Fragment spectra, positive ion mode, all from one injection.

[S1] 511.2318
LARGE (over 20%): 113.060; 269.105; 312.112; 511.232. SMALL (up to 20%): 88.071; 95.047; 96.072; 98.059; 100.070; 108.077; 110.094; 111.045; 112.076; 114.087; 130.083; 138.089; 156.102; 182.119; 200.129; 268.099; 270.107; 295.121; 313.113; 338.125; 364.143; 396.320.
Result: Best ion formula, uncertain: C30H31N4O4+. A better scan would help confirm this. Estimated probability 0.65. tR 11.8 min.
Peak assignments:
98.059 C5H8NO+
110.094 C7H12N+
111.045 C6H7O2+
112.076 C6H10NO+
113.060 C6H9O2+
156.102 C8H14NO2+
182.119 C10H16NO2+
200.129 C10H18NO3+
269.105 C19H13N2+
295.121 C21H15N2+
312.112 C20H14N3O+
338.125 C22H16N3O+
364.143 C24H18N3O+
511.232 C30H31N4O4+ precursor

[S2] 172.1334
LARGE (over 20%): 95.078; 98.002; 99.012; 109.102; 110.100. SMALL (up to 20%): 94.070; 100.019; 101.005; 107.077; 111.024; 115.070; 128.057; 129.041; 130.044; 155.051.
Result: Best ion formula, uncertain: C9H18NO2+. Some main peaks are unassigned, so the spectrum may be mixed. tR 12.3 min.

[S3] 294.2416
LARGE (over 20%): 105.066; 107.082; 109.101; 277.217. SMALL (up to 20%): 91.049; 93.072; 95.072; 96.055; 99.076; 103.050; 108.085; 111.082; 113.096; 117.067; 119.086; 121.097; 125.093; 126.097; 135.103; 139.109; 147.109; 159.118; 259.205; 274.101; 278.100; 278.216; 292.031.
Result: Best ion formula, uncertain: C18H32NO2+. Estimated probability 0.83. tR 12.3 min.
Structure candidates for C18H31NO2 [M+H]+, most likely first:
18-aminooctadeca-9,12,15-trienoic acid, NCCC=CCC=CCC=CCCCCCCCC(=O)O: 10%
other: 90%
Peak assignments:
109.101 C8H13+
111.082 C7H11O+
113.096 C7H13O+
119.086 C9H11+
159.118 C12H15+
259.205 C18H27O+ loss of H2O + NH3
277.217 C18H29O2+ loss of NH3

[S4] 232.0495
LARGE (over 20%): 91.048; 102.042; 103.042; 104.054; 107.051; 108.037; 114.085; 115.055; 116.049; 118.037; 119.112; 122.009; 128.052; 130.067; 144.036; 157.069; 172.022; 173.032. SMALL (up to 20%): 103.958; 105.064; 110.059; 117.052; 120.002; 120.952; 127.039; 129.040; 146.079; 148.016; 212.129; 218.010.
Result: No confident match or formula. tR 12.6 min.

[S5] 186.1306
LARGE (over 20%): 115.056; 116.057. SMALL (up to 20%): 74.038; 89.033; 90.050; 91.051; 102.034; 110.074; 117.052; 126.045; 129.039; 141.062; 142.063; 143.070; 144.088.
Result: Ranked ion formulas (unconfirmed): C10H20NS+, score 0.23. tR 12.6 min.

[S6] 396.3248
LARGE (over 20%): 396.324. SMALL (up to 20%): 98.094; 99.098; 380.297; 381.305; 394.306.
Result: Ion formula C27H42NO+; adduct and structure open. tR 12.8 min.

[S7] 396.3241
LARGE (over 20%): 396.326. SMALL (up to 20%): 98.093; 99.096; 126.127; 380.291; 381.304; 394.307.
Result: Ion formula C27H42NO+; adduct and structure open. tR 12.9 min.

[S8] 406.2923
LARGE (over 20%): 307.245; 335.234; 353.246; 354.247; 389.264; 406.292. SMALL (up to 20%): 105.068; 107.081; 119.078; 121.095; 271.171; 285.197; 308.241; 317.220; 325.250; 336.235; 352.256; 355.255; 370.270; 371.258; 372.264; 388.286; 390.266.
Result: Ion C24H40NO4+, likely [M+H]+ of C24H39NO4; structure open. A better scan would help confirm this. Estimated probability 0.73. tR 13.2 min.
Structure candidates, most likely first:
CC(CCC(N)=O)C1CCC2C3C(=O)CC4CC(O)CCC4(C)C3CC(O)C12C as [M+H]+ (in silico): 7%
3beta-Hydroxy-19-oxochol-5-en-24-oic Acid, CC(CCC(=O)O)C1CCC2C3CC=C4CC(O)CCC4(C=O)C3CCC12C as [M+NH4]+: 4%
3alpha,12alpha-Dihydroxy-5beta-chola-7,14-dien-24-oic Acid, CC(CCC(=O)O)C1CC=C2C3=CCC4CC(O)CCC4(C)C3CC(O)C21C as [M+NH4]+: 3%
other: 86%
Peak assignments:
105.068 C8H9+
325.250 C23H33O+ loss of CH7NO3
335.234 C24H31O+ loss of H9NO3
353.246 C24H33O2+ loss of 2 H2O + NH3
370.270 C24H36NO2+ loss of 2 H2O
371.258 C24H35O3+ loss of H2O + NH3
388.286 C24H38NO3+ loss of H2O
389.264 C24H37O4+ loss of NH3
406.292 C24H40NO4+ precursor

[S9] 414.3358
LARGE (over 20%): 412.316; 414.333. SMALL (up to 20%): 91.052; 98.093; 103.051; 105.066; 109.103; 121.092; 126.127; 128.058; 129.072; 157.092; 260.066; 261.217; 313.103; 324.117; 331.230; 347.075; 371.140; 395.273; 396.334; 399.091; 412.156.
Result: Best ion formula, uncertain: C27H44NO2+. tR 13.4 min.

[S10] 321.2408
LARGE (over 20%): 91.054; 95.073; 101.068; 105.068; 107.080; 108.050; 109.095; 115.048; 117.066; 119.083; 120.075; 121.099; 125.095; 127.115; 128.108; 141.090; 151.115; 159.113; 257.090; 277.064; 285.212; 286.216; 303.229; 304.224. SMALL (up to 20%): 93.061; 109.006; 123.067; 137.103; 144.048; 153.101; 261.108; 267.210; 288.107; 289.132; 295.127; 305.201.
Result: Best ion formula, uncertain: C20H33O3+. Some main peaks are unassigned, so the spectrum may be mixed. tR 13.7 min.

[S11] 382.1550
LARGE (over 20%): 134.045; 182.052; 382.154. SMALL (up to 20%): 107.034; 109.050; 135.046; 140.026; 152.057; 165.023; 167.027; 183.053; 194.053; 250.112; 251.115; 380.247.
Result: [M+H]+ of C16H23N5O4S, probably CSc1nc(NCC=C(C)C)c2ncn(C3OC(CO)C(O)C3O)c2n1. Likely class: Purine nucleosides. Estimated probability 0.72. tR 13.7 min.
Structure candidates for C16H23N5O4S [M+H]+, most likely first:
CSc1nc(NCC=C(C)C)c2ncn(C3OC(CO)C(O)C3O)c2n1: 72%
other: 28%
Peak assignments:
140.026 C5H6N3S+
152.057 C5H6N5O+
165.023 C6H5N4S+
167.027 C7H7N2OS+
194.053 C8H8N3O3+
250.112 C11H16N5S+ (*n1cnc2c(NCC=C(C)C)nc(SC)nc21)
382.154 C16H24N5O4S+ precursor

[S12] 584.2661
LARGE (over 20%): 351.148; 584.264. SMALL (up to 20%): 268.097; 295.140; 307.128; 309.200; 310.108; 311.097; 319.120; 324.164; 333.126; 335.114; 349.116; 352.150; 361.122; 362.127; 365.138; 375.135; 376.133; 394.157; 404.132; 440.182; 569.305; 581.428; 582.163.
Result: Ranked ion formulas (unconfirmed): C35H38NO7+, score 0.13. tR 14.3 min.

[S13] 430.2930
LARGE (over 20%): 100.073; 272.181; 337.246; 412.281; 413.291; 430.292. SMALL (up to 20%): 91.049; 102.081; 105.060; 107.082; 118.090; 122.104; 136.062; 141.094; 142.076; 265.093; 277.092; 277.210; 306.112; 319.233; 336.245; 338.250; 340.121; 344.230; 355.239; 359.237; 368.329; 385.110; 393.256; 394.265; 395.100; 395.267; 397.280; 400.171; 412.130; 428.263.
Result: Ion C24H41NNaO4+, likely [M+Na]+ of C24H41NO4; structure open. Likely class: Steroids and steroid derivatives. Another ion of the same compound would help confirm this. Estimated probability 0.88. tR 14.3 min.
Peak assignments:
136.062 C4H10NO4+
277.210 C16H30NaO2+
337.246 C22H34NaO+ loss of C2H7NO3
412.281 C24H39NNaO3+ loss of H2O
430.292 C24H41NNaO4+ precursor

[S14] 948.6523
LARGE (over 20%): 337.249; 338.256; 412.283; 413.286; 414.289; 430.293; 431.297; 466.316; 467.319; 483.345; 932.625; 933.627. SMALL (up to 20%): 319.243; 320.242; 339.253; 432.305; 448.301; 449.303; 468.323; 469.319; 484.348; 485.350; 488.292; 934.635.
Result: [2M+NH4]+ of C26H43NO6, probably glycocholic acid, CC(CCC(=O)NCC(=O)O)C1CCC2C3C(O)CC4CC(O)CCC4(C)C3CC(O)C12C. Likely class: Steroids and steroid derivatives. Another ion of the same compound would help confirm this. Estimated probability 0.83. tR 14.4 min.
Peak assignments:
320.242 C16H34NO5+
339.253 C20H35O4+
932.625 C51H86N3O12+ loss of CH4
934.635 C51H88N3O12+ loss of CH2

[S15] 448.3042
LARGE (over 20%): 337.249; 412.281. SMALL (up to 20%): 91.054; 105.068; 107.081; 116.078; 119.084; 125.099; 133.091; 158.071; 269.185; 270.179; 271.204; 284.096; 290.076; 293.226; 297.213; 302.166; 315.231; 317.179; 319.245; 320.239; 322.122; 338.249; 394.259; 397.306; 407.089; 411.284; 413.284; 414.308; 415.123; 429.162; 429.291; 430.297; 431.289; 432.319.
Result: Ion C26H42NO5+, likely [M+H]+ of C26H41NO5; structure open. Likely class: Steroids and steroid derivatives. Estimated probability 0.77. tR 14.4 min.
Peak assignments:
91.054 C7H7+
105.068 C8H9+
119.084 C9H11+
271.204 C19H27O+
315.231 C21H31O2+
319.245 C17H35O5+
337.249 C24H33O+
394.259 C22H36NO5+ loss of C4H6
412.281 C26H38NO3+ loss of 2 H2O
430.297 C26H40NO4+ loss of H2O

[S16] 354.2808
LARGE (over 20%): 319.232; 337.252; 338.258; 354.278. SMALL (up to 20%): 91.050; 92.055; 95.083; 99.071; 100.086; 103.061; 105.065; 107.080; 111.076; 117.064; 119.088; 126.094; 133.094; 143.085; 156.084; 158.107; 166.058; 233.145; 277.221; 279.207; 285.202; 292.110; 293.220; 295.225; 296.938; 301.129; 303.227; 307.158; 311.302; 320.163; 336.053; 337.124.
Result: Ion formula C24H36NO+; adduct and structure open. Another ion of the same compound would help confirm this. tR 14.4 min.

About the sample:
Organism: Bacillus subtilis
Acquired on: micrOTOF-Q II
Extract: ethyl acetate
Medium: A1 liquid medium
Material: bacterial culture extract
Insecticidal activity class: A
Method: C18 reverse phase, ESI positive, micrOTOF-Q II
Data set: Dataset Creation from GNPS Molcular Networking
Tags: Marine, Bacteria
MassIVE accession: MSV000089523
